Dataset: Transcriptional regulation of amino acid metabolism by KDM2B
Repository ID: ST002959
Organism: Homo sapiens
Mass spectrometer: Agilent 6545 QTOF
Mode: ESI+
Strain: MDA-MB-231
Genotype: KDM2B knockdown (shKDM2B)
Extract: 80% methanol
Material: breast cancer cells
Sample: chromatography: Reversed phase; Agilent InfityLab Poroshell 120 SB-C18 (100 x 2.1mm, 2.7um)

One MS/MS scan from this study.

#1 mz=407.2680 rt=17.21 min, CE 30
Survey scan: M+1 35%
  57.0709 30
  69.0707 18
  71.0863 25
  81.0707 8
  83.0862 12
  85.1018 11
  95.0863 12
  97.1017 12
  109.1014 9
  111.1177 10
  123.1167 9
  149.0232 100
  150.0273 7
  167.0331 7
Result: Fragments with one fitting formula: 111.1177 C8H15+, 109.1014 C8H13+, 97.1017 C7H13+, 95.0863 C7H11+, 85.1018 C6H13+, 83.0862 C6H11+, 81.0707 C6H9+, 71.0863 C5H11+, 69.0707 C5H9+. No confident formula. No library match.
